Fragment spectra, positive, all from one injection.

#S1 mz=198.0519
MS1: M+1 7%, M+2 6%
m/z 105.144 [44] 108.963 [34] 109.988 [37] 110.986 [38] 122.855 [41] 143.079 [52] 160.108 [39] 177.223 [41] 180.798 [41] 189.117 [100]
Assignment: Best ion formula, uncertain: C7H13KNO3+. This ion alone may not settle the call. Some main peaks are unassigned, so the spectrum may be mixed. Elutes at 42 s. CE 15.

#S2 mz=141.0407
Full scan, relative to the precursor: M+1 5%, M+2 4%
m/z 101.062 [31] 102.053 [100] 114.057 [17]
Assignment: Best ion formula, uncertain: C4H5N4O2+. May be an in-source fragment. Some main peaks are unassigned, so the spectrum may be mixed. Elutes at 61 s. CE 15.

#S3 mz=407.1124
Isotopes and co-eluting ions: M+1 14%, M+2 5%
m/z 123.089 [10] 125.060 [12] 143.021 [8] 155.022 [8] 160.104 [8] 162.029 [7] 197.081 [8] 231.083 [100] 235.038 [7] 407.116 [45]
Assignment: Best ion formula, uncertain: C14H24NaO12+. A better scan would help confirm this. (p = 0.63). Elutes at 97 s. CE 15.

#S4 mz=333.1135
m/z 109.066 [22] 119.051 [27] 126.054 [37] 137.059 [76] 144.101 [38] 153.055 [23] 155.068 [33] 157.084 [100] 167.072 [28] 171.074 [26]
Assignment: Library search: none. No formula scored well. Neutral losses: C6H8O6 to 157.084. Elutes at 109 s. CE 15.

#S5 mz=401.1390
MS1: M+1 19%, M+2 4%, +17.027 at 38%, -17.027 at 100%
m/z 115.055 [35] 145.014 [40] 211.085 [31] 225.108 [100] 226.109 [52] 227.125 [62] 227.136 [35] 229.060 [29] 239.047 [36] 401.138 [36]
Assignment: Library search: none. No formula scored well. Neutral losses: C6H8O6 to 225.108. Fragments with one fitting formula: 115.055 C9H7+. Elutes at 117 s. CE 15.

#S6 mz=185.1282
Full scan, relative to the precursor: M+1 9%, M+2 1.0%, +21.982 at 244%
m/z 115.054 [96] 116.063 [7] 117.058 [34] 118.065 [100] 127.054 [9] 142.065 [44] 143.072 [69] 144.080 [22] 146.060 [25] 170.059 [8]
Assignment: Best ion formula, uncertain: C9H17N2O2+. Some main peaks are unassigned, so the spectrum may be mixed. Elutes at 121 s. CE 15.

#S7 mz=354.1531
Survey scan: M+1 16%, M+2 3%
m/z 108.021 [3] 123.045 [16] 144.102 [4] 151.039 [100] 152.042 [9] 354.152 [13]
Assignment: Best ion formula, uncertain: C17H24NO7+. (p = 0.87). Elutes at 128 s. CE 15.

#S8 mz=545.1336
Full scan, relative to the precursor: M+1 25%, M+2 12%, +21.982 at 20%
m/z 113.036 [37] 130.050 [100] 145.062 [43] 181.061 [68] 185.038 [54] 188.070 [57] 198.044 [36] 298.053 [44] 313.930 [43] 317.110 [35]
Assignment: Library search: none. No formula scored well. Fragments with one fitting formula: 130.050 C5H8NO3+. Elutes at 132 s. CE 15.

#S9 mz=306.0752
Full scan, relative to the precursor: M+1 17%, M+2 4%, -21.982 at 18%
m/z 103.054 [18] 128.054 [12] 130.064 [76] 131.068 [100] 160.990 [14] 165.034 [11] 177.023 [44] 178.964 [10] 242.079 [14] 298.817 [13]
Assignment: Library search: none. Tentative formulas, best first: C10H16N3O6S+ 0.21. Elutes at 148 s. CE 15.

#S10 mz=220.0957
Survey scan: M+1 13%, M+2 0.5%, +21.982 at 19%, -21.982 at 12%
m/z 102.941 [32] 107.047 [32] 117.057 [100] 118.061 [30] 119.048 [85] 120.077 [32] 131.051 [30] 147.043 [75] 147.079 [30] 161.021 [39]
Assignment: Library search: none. No formula scored well. Elutes at 149 s. CE 15.

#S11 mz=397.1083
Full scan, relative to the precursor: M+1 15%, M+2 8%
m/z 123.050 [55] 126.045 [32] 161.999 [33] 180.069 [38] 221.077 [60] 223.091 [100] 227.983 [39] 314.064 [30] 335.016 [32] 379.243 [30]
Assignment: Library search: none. No formula scored well. Neutral losses: C6H8O6 to 221.077. Elutes at 182 s. CE 15.

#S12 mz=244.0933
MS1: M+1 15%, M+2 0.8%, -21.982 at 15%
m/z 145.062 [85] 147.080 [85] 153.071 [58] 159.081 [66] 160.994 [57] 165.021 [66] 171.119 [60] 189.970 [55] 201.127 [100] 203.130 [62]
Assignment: Best ion formula, uncertain: C12H15NNaO3+. This ion alone may not settle the call. Some main peaks are unassigned, so the spectrum may be mixed. Elutes at 195 s. CE 15.

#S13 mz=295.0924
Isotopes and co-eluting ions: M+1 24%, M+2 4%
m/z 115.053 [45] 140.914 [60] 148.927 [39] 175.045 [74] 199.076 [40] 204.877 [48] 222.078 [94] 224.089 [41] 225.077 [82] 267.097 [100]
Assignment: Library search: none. No formula scored well. Neutral losses: CO to 267.097. Elutes at 206 s. CE 15.

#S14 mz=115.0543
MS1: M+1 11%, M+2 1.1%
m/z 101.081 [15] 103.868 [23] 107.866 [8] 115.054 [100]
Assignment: Best ion formula, uncertain: C9H7+. May be an in-source fragment. Elutes at 224 s. CE 15.

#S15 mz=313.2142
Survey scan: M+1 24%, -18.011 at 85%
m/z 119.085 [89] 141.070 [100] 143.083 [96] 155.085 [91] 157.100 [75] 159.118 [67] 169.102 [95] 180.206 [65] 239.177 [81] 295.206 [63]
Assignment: Assigned ions: 169.102 C13H13+, 141.070 C11H9+. Best ion formula, uncertain: C21H29O2+. (p = 0.83). Elutes at 361 s. CE 15.

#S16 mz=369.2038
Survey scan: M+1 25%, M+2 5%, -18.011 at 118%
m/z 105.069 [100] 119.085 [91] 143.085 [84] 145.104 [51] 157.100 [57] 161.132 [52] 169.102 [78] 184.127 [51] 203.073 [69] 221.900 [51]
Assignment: Best ion formula, uncertain: C21H30NaO4+. This ion alone may not settle the call. (p = 0.68). Elutes at 400 s. CE 15.

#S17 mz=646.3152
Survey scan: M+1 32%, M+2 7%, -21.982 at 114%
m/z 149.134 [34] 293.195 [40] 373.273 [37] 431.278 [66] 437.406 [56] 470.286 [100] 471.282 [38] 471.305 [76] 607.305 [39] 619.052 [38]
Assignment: Best ion formula, uncertain: C32H49NNaO11+. This ion alone may not settle the call. (p = 0.55). Elutes at 404 s. CE 15.

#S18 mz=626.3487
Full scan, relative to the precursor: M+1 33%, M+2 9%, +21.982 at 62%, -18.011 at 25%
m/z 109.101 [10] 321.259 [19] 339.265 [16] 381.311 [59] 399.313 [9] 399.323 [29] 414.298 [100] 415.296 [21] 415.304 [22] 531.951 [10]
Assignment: Likely formula C32H51NO11 ([M+H]+, ion C32H52NO11+). Class: Steroids and steroid derivatives. A better scan would help confirm this. (p = 0.86). Elutes at 419 s. CE 15.
Ranked candidates for C32H51NO11 [M+H]+: Glycochenodeoxycholic acid 3-glucuronide, CC(CCC(=O)NCC(=O)O)C1CCC2C3C(O)CC4CC(OC5OC(C(=O)O)C(O)C(O)C5O)CCC4(C)C3CCC12C: 0.14; CC(CCC(=O)NCC(=O)O)C1CCC2C3CCC4CC(OC5OC(C(=O)O)C(O)C(O)C5O)CCC4(C)C3CC(O)C12C (in silico): 0.09; other: 0.77

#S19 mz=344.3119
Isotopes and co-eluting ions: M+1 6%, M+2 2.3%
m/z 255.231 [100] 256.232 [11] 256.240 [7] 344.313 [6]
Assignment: Best ion formula, uncertain: C20H42NO3+. (p = 0.74). Elutes at 487 s. CE 15.

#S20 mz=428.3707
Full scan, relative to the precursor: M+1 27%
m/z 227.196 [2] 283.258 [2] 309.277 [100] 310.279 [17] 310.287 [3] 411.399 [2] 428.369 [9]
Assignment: Tentatively CCCCCCCCC=CCCCCCCCC(=O)OCC[N+](C)(CCO)CCO or a related isomer (C25H50NO4, [M]+). (p = 0.58). Elutes at 511 s. CE 15.
Ranked candidates for C25H50NO4 [M]+: CCCCCCCCC=CCCCCCCCC(=O)OCC[N+](C)(CCO)CCO: 0.58; other: 0.42

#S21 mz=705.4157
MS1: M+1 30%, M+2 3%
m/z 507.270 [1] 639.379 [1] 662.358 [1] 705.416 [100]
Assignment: Best ion formula, uncertain: C37H62NaO11+. This ion alone may not settle the call. Elutes at 535 s. CE 15.

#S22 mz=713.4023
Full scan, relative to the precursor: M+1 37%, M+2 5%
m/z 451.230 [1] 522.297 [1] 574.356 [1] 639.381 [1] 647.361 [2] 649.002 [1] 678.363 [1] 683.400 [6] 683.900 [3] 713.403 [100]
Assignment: Likely multiply charged ion. This ion alone may not settle the call. (p = 0.90). Elutes at 536 s. CE 15.

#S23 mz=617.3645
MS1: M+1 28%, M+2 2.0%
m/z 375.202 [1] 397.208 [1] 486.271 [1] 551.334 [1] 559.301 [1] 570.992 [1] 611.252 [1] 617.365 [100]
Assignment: Likely multiply charged ion. This ion alone may not settle the call. (p = 0.90). Elutes at 540 s. CE 15.

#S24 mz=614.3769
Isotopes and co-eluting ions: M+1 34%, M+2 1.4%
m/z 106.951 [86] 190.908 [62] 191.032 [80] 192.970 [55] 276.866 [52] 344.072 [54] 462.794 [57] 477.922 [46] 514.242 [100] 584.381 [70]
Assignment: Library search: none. No formula scored well. Elutes at 625 s. CE 15.

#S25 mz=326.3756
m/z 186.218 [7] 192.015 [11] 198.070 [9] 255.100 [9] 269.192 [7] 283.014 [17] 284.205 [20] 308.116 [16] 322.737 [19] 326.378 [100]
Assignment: Best ion formula, uncertain: C22H48N+. A better scan would help confirm this. The spectrum may be mixed. Elutes at 718 s. CE 15.

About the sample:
MS platform: Waters SYNAPT G2-S
